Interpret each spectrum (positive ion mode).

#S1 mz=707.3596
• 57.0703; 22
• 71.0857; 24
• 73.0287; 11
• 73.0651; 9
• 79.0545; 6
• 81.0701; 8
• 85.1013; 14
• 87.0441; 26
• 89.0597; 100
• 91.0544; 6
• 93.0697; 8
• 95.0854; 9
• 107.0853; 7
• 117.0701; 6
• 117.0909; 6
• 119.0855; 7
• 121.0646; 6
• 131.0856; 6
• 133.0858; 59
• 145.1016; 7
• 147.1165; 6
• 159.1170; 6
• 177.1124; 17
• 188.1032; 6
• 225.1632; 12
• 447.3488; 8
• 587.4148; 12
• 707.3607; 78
Tentative formulas, best first: C32H55N2O15+ (score 0.26, explains 96%). By mass alone: 159.1170 C12H15+, 147.1165 C11H15+, 145.1016 C11H13+, 131.0856 C10H11+, 119.0855 C9H11+, 117.0909 C6H13O2+, 117.0701 C9H9+, 107.0853 C8H11+, 95.0854 C7H11+, 93.0697 C7H9+, 91.0544 C7H7+, 89.0597 C4H9O2+, 87.0441 C4H7O2+, 85.1013 C6H13+, 81.0701 C6H9+, 79.0545 C6H7+, 73.0651 C4H9O+, 73.0287 C3H5O2+, 71.0857 C5H11+, 57.0703 C4H9+. Often a marker: 89.0597 (polyethylene glycol unit); isomers are possible. It comes off at 6.0 min.

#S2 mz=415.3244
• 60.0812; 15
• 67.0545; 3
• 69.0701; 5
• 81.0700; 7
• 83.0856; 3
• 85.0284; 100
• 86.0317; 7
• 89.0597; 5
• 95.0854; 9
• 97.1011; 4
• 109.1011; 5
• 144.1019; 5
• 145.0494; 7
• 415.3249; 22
Probably CAR 16:1;O, C23H43NO5, as [M+H]+. What was isolated is the M+1 isotope of that ion. Confidence 0.86. It comes off at 6.0 min.

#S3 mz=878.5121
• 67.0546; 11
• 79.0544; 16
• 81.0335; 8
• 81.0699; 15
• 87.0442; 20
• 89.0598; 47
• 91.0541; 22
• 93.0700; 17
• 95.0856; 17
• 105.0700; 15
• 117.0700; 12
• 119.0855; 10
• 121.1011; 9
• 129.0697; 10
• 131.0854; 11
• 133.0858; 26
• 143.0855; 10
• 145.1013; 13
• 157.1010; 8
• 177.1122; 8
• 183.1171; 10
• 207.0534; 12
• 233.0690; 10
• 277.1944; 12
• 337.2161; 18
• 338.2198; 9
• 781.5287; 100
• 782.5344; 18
By mass alone: 157.1010 C12H13+, 145.1013 C11H13+, 143.0855 C11H11+, 131.0854 C10H11+, 129.0697 C10H9+, 121.1011 C9H13+, 119.0855 C9H11+, 117.0700 C9H9+, 105.0700 C8H9+, 95.0856 C7H11+, 93.0700 C7H9+, 91.0541 C7H7+, 89.0598 C4H9O2+, 87.0442 C4H7O2+, 81.0699 C6H9+, 81.0335 C5H5O+, 79.0544 C6H7+, 67.0546 C5H7+. Often a marker: 91.0541 (benzyl or tropylium), 89.0598 (polyethylene glycol unit); isomers are possible. It comes off at 6.0 min.

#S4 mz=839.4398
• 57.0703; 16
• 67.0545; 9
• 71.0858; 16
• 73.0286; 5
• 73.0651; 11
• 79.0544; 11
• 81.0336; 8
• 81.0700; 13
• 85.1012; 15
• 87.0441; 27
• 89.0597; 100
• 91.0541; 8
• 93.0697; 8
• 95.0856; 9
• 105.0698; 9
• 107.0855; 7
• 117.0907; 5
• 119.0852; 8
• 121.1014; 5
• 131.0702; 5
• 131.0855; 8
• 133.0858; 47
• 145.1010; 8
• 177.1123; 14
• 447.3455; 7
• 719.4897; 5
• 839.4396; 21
By mass alone: 145.1010 C11H13+, 131.0855 C10H11+, 119.0852 C9H11+, 107.0855 C8H11+, 105.0698 C8H9+, 95.0856 C7H11+, 93.0697 C7H9+, 91.0541 C7H7+, 89.0597 C4H9O2+, 87.0441 C4H7O2+, 85.1012 C6H13+, 81.0700 C6H9+, 81.0336 C5H5O+, 79.0544 C6H7+, 73.0651 C4H9O+, 73.0286 C3H5O2+, 71.0858 C5H11+, 67.0545 C5H7+, 57.0703 C4H9+. Often a marker: 89.0597 (polyethylene glycol unit); isomers are possible. It comes off at 6.0 min.

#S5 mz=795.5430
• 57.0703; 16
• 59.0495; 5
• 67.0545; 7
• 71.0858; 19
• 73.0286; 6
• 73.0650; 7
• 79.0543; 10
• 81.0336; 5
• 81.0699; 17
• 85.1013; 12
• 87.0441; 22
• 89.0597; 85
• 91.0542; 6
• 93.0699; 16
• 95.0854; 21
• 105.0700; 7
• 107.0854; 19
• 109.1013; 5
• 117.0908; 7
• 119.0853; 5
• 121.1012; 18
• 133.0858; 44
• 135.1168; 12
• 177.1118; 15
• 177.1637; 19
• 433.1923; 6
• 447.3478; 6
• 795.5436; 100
Likely CC(O)COC(C)COC(C)COC(C)COC(C)COC(C)COC(C)COC(C)COC(C)COC(C)COC(C)COC(C)COC(C)CO (C39H80O14, [M+Na]+). This ion alone may not settle the call. Confidence 0.72. It comes off at 6.1 min.
Peak assignments: 795.5436 = C39H80NaO14+ precursor; 177.1637 = C13H21+; 177.1118 = C8H17O4+; 135.1168 = C10H15+; 121.1012 = C9H13+; 119.0853 = C9H11+; 117.0908 = C6H13O2+; 109.1013 = C8H13+; 107.0854 = C8H11+; 105.0700 = C8H9+; 95.0854 = C7H11+; 93.0699 = C7H9+; 91.0542 = C7H7+; 89.0597 = C4H9O2+ from *COC(C)CO; 87.0441 = C4H7O2+; 85.1013 = C6H13+; 81.0699 = C6H9+; 81.0336 = C5H5O+; 79.0543 = C6H7+; 73.0650 = C4H9O+; 73.0286 = C3H5O2+; 71.0858 = C5H11+; 67.0545 = C5H7+; 59.0495 = C3H7O+; 57.0703 = C4H9+

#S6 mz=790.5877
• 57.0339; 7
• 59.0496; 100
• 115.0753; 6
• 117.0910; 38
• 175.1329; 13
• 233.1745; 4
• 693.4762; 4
Likely CC(O)COC(C)COC(C)COC(C)COC(C)COC(C)COC(C)COC(C)COC(C)COC(C)COC(C)COC(C)COC(C)CO (C39H80O14, [M+NH4]+). Confidence 0.77. It comes off at 6.1 min.
Possible structures for C39H80O14 [M+NH4]+ (probability): CC(O)COC(C)COC(C)COC(C)COC(C)COC(C)COC(C)COC(C)COC(C)COC(C)COC(C)COC(C)COC(C)CO: 77%; none of these: 23%
Peak assignments: 175.1329 = C9H19O3+; 117.0910 = C6H13O2+; 115.0753 = C6H11O2+; 59.0496 = C3H7O+; 57.0339 = C3H5O+

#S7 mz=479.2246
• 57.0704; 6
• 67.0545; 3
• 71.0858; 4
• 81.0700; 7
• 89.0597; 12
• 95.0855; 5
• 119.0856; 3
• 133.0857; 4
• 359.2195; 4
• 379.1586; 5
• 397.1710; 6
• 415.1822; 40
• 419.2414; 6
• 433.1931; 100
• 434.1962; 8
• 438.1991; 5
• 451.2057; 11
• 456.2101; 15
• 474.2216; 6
By mass alone: 95.0855 C7H11+, 89.0597 C4H9O2+, 81.0700 C6H9+, 57.0704 C4H9+. It comes off at 6.1 min.

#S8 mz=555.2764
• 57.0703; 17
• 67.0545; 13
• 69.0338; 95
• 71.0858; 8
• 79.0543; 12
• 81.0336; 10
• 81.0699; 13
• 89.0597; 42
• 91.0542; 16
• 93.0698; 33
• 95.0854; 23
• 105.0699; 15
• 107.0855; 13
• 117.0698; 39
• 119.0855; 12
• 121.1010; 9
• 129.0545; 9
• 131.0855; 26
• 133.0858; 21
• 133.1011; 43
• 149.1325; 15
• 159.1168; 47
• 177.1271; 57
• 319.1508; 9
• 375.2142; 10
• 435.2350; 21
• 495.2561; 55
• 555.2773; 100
Best ion formula, uncertain: C26H44NaO11+. This ion alone may not settle the call. Confidence 0.88. It comes off at 6.1 min.
Peak assignments: 555.2773 = C26H44NaO11+ precursor; 495.2561 = C24H40NaO9+ (loss of C2H4O2); 435.2350 = C22H36NaO7+; 375.2142 = C20H32NaO5+; 319.1508 = C16H24NaO5+; 177.1271 = C12H17O+; 159.1168 = C12H15+; 149.1325 = C11H17+; 131.0855 = C10H11+; 129.0545 = C6H9O3+; 121.1010 = C9H13+; 119.0855 = C9H11+; 117.0698 = C9H9+; 107.0855 = C8H11+; 105.0699 = C8H9+; 95.0854 = C7H11+; 93.0698 = C7H9+; 91.0542 = C7H7+; 89.0597 = C4H9O2+; 81.0699 = C6H9+; 81.0336 = C5H5O+; 79.0543 = C6H7+; 71.0858 = C5H11+; 69.0338 = C4H5O+; 67.0545 = C5H7+; 57.0703 = C4H9+

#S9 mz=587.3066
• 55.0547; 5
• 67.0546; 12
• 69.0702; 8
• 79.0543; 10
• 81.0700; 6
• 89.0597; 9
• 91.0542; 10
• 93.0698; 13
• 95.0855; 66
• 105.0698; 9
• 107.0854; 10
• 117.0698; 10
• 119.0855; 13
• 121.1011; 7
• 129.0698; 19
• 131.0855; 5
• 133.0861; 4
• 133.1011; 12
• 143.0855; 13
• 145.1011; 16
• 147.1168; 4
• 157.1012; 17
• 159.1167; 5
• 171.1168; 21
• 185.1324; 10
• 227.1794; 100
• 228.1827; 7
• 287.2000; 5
Best ion formula, uncertain: C29H47O12+. Confidence 0.59. It comes off at 6.1 min.
Peak assignments: 287.2000 = C19H27O2+; 227.1794 = C17H23+; 185.1324 = C14H17+; 171.1168 = C13H15+; 159.1167 = C12H15+; 157.1012 = C12H13+; 147.1168 = C11H15+; 145.1011 = C11H13+; 143.0855 = C11H11+; 131.0855 = C10H11+; 129.0698 = C10H9+; 121.1011 = C9H13+; 119.0855 = C9H11+; 117.0698 = C9H9+; 107.0854 = C8H11+; 105.0698 = C8H9+; 95.0855 = C7H11+; 93.0698 = C7H9+; 91.0542 = C7H7+; 89.0597 = C4H9O2+; 81.0700 = C6H9+; 79.0543 = C6H7+; 69.0702 = C5H9+; 67.0546 = C5H7+; 55.0547 = C4H7+

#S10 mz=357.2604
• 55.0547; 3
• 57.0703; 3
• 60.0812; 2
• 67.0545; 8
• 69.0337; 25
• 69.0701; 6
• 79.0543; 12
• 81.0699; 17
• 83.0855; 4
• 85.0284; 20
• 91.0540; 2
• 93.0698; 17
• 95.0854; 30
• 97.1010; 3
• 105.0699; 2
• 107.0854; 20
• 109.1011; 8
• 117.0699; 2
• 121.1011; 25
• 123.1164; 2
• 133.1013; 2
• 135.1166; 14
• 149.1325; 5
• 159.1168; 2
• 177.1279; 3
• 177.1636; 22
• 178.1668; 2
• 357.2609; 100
[M+Na]+ of C18H38O5; a weak lead is 2-[2-[2-(2-decoxyethoxy)ethoxy]ethoxy]ethanol, CCCCCCCCCCOCCOCCOCCOCCO or something close to it. This ion alone may not settle the call. Confidence 0.57. It comes off at 6.1 min.
Peak assignments: 357.2609 = C18H38NaO5+ precursor; 177.1636 = C13H21+; 177.1279 = C12H17O+; 159.1168 = C12H15+; 149.1325 = C11H17+; 135.1166 = C10H15+; 123.1164 = C9H15+; 121.1011 = C9H13+; 117.0699 = C9H9+; 109.1011 = C8H13+; 107.0854 = C8H11+; 105.0699 = C8H9+; 97.1010 = C7H13+; 95.0854 = C7H11+; 93.0698 = C7H9+; 91.0540 = C7H7+; 85.0284 = C4H5O2+; 83.0855 = C6H11+; 81.0699 = C6H9+; 79.0543 = C6H7+; 69.0701 = C5H9+; 69.0337 = C4H5O+; 67.0545 = C5H7+; 57.0703 = C4H9+; 55.0547 = C4H7+

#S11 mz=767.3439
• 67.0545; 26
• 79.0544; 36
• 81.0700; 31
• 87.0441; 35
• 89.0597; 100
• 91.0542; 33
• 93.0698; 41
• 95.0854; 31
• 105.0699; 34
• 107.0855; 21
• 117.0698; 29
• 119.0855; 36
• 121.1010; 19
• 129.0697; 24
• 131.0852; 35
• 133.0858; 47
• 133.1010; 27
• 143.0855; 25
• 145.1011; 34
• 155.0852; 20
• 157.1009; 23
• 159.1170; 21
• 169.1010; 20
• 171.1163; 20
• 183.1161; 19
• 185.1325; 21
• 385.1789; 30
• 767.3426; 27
C36H56NaO16+; most likely C36H56O16 as [M+Na]+. No structure assigned. This ion alone may not settle the call. Confidence 0.71. It comes off at 6.1 min.
Peak assignments: 767.3426 = C36H56NaO16+ precursor; 185.1325 = C14H17+; 183.1161 = C14H15+; 171.1163 = C13H15+; 169.1010 = C13H13+; 159.1170 = C12H15+; 157.1009 = C12H13+; 155.0852 = C12H11+; 145.1011 = C11H13+; 143.0855 = C11H11+; 131.0852 = C10H11+; 129.0697 = C10H9+; 121.1010 = C9H13+; 119.0855 = C9H11+; 117.0698 = C9H9+; 107.0855 = C8H11+; 105.0699 = C8H9+; 95.0854 = C7H11+; 93.0698 = C7H9+; 91.0542 = C7H7+; 89.0597 = C4H9O2+; 87.0441 = C4H7O2+; 81.0700 = C6H9+; 79.0544 = C6H7+; 67.0545 = C5H7+

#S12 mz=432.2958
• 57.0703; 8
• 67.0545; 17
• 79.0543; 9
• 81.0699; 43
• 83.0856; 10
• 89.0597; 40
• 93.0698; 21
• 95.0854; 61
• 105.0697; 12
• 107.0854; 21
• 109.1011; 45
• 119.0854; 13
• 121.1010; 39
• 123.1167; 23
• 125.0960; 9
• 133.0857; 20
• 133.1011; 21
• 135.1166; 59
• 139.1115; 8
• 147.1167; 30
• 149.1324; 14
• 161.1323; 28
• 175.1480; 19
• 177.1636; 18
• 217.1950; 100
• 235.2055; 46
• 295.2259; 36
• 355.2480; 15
C22H42NO7+; most likely C22H38O7 as [M+NH4]+. No structure assigned. Confidence 0.81. It comes off at 6.1 min.
Peak assignments: 355.2480 = C20H35O5+ (loss of C2H7NO2); 295.2259 = C18H31O3+; 235.2055 = C16H27O+; 217.1950 = C16H25+; 177.1636 = C13H21+; 175.1480 = C13H19+; 161.1323 = C12H17+; 149.1324 = C11H17+; 147.1167 = C11H15+; 139.1115 = C9H15O+; 135.1166 = C10H15+; 125.0960 = C8H13O+; 123.1167 = C9H15+; 121.1010 = C9H13+; 119.0854 = C9H11+; 109.1011 = C8H13+; 107.0854 = C8H11+; 105.0697 = C8H9+; 95.0854 = C7H11+; 93.0698 = C7H9+; 89.0597 = C4H9O2+; 83.0856 = C6H11+; 81.0699 = C6H9+; 79.0543 = C6H7+; 67.0545 = C5H7+; 57.0703 = C4H9+

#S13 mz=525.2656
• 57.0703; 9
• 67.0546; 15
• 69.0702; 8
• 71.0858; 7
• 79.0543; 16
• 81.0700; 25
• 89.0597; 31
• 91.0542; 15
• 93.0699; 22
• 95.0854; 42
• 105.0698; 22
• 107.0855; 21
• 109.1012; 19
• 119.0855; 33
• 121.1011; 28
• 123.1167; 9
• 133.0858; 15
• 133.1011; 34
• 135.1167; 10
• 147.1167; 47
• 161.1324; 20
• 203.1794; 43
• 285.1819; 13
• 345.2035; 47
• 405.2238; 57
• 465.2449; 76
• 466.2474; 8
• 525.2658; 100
Tentative formulas, best first: C22H41N2O12+ (score 0.60, explains 100%). If C22H41N2O12+: fragment formulas: 465.2449 C20H37N2O10+, 405.2238 C18H33N2O8+, 345.2035 C16H29N2O6+, 285.1819 C14H25N2O4+, 203.1794 C15H23+, 161.1324 C12H17+, 147.1167 C11H15+, 135.1167 C10H15+, 123.1167 C9H15+, 121.1011 C9H13+, 119.0855 C9H11+, 109.1012 C8H13+, 107.0855 C8H11+, 105.0698 C8H9+, 95.0854 C7H11+, 93.0699 C7H9+, 91.0542 C7H7+, 89.0597 C4H9O2+, 81.0700 C6H9+, 79.0543 C6H7+, 71.0858 C5H11+, 69.0702 C5H9+, 67.0546 C5H7+, 57.0703 C4H9+. Precursor loses C2H4O2 to 465.2449, C6H12O6 to 345.2035. It comes off at 6.1 min.

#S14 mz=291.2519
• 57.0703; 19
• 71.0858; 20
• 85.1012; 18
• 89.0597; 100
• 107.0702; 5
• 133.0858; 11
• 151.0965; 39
[M+H]+ of C16H34O4; a weak lead is 2-[2-(2-decoxyethoxy)ethoxy]ethanol, CCCCCCCCCCOCCOCCOCCO or something close to it. Likely class: Organooxygen compounds. Confidence 0.70. It comes off at 6.1 min.
Possible structures for C16H34O4 [M+H]+ (probability): 2-[2-(2-decoxyethoxy)ethoxy]ethanol, CCCCCCCCCCOCCOCCOCCO: 70%; 2-[2-(2-decan-2-yloxyethoxy)ethoxy]ethanol, CCCCCCCCC(C)OCCOCCOCCO: 7%; none of these: 23%
Peak assignments: 151.0965 = C6H15O4+; 107.0702 = C4H11O3+; 85.1012 = C6H13+; 71.0858 = C5H11+; 57.0703 = C4H9+

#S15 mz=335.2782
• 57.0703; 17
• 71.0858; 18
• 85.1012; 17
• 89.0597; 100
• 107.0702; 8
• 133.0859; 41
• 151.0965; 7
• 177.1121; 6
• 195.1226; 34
[M+H]+ of C18H38O5; a weak lead is 2-[2-[2-(2-decoxyethoxy)ethoxy]ethoxy]ethanol, CCCCCCCCCCOCCOCCOCCOCCO or something close to it. Likely class: Organooxygen compounds. Confidence 0.70. It comes off at 6.2 min.
Possible structures for C18H38O5 [M+H]+ (probability): 2-[2-[2-(2-decoxyethoxy)ethoxy]ethoxy]ethanol, CCCCCCCCCCOCCOCCOCCOCCO: 70%; none of these: 30%
Peak assignments: 195.1226 = C8H19O5+; 151.0965 = C6H15O4+; 107.0702 = C4H11O3+; 85.1012 = C6H13+; 71.0858 = C5H11+; 57.0703 = C4H9+

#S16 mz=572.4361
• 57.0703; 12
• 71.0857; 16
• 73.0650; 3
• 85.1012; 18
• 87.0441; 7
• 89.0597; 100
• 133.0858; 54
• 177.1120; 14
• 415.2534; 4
[M+NH4]+ of C28H58O10; a weak lead is CCCCCCCCCCOCCOCCOCCOCCOCCOCCOCCOCCOCCO or something close to it. Likely class: Organooxygen compounds. Confidence 0.54. It comes off at 6.2 min.
Possible structures for C28H58O10 [M+NH4]+ (probability): CCCCCCCCCCOCCOCCOCCOCCOCCOCCOCCOCCOCCO: 54%; CC(C)CCCCCCCOCCOCCOCCOCCOCCOCCOCCOCCOCCO: 4%; none of these: 42%
Peak assignments: 177.1120 = C8H17O4+; 89.0597 = C4H9O2+; 87.0441 = C4H7O2+; 85.1012 = C6H13+; 71.0857 = C5H11+; 57.0703 = C4H9+

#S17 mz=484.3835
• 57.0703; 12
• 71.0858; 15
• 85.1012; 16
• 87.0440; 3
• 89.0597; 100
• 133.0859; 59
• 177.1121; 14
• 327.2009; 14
[M+NH4]+ of C24H50O8; a weak lead is CCCCCCCCCCOCCOCCOCCOCCOCCOCCOCCO or something close to it. Likely class: Organooxygen compounds. Confidence 0.68. It comes off at 6.2 min.
Possible structures for C24H50O8 [M+NH4]+ (probability): CCCCCCCCCCOCCOCCOCCOCCOCCOCCOCCO: 68%; none of these: 32%
Peak assignments: 327.2009 = C14H31O8+; 177.1121 = C8H17O4+; 89.0597 = C4H9O2+; 85.1012 = C6H13+; 71.0858 = C5H11+; 57.0703 = C4H9+

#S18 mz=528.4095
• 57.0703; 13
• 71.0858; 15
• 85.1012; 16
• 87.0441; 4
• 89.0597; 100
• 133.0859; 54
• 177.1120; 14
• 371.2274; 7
[M+NH4]+ of C26H54O9; probably CCCCCCCCCCOCCOCCOCCOCCOCCOCCOCCOCCO or a near isomer. Likely class: Organooxygen compounds. Confidence 0.71. It comes off at 6.2 min.
Possible structures for C26H54O9 [M+NH4]+ (probability): CCCCCCCCCCOCCOCCOCCOCCOCCOCCOCCOCCO: 71%; none of these: 29%
Peak assignments: 371.2274 = C16H35O9+; 177.1120 = C8H17O4+; 89.0597 = C4H9O2+; 87.0441 = C4H7O2+; 85.1012 = C6H13+; 71.0858 = C5H11+; 57.0703 = C4H9+

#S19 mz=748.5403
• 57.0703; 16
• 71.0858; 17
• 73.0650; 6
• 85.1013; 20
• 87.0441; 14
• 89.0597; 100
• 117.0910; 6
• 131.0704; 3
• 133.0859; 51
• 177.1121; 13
[M+NH4]+ of C36H74O14; a weak lead is CCCCCCCCCCOCCOCCOCCOCCOCCOCCOCCOCCOCCOCCOCCOCCOCCO or something close to it. Likely class: Organooxygen compounds. Confidence 0.61. It comes off at 6.2 min.
Possible structures for C36H74O14 [M+NH4]+ (probability): CCCCCCCCCCOCCOCCOCCOCCOCCOCCOCCOCCOCCOCCOCCOCCOCCO: 61%; none of these: 39%
Peak assignments: 177.1121 = C8H17O4+; 117.0910 = C6H13O2+; 89.0597 = C4H9O2+; 87.0441 = C4H7O2+; 85.1013 = C6H13+; 73.0650 = C4H9O+; 71.0858 = C5H11+; 57.0703 = C4H9+

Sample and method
Organism: Homo sapiens
Acquired on: Q Exactive
Study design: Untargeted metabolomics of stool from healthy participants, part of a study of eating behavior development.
This injection: method: C18 RP-UHPLC, Q Exactive, positive mode; clinical group: healthy; extract: ethanol-water (9:1); material: stool
Project: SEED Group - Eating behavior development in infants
